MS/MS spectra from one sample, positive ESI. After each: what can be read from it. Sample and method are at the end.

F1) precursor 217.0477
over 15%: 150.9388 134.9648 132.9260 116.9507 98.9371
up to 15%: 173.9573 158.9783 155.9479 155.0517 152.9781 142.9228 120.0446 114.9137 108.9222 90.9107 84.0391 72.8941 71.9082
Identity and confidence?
Reads as inorganic or metal-containing ion. Retention 1.7 min.

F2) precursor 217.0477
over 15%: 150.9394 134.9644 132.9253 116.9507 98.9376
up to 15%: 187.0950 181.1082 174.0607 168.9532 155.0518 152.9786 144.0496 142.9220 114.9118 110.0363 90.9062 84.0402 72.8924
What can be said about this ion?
Reads as inorganic or metal-containing ion. Retention 1.8 min.

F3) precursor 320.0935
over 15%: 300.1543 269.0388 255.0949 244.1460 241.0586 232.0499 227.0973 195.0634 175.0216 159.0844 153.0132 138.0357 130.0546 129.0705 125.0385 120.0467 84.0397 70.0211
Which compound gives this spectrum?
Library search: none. No confident formula. Small ions: 129.0705 C10H9+. Retention 2.0 min.

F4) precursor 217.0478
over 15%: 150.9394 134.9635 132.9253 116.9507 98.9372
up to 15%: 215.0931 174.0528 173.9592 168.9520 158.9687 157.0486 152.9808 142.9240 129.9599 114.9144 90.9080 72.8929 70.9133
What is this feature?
Reads as inorganic or metal-containing ion. Retention 1.8 min.

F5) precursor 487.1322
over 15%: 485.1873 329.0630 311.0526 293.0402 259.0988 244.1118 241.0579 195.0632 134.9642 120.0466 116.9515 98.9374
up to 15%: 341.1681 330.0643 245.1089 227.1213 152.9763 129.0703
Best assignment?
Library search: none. No confident formula. Small ions: 129.0703 C10H9+. Retention 2.0 min.

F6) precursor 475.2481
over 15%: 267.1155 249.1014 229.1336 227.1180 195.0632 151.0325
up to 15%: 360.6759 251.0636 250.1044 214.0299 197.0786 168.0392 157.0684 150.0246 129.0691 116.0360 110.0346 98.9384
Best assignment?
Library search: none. No confident formula. Small ions: 129.0691 C10H9+, 110.0346 C4H4N3O+. Retention 1.7 min.

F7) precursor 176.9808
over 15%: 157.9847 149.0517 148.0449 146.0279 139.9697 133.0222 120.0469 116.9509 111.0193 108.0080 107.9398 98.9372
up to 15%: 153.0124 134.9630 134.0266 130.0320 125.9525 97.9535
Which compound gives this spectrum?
Reads as inorganic or metal-containing ion. A better scan would help confirm this. Retention 2.0 min.

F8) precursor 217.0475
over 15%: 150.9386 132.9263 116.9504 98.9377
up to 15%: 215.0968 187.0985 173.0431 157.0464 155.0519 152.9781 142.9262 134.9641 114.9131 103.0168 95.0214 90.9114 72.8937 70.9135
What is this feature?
Reads as inorganic or metal-containing ion. Retention 1.7 min.

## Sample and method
Organism: Paenibacillus
Instrument: impact HD
Preparation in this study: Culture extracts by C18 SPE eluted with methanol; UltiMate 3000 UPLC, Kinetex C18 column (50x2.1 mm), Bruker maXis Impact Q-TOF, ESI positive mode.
Material: bacterial culture extract
Medium: BHI
Time: 96 h
Treatment: coffee extract
Title: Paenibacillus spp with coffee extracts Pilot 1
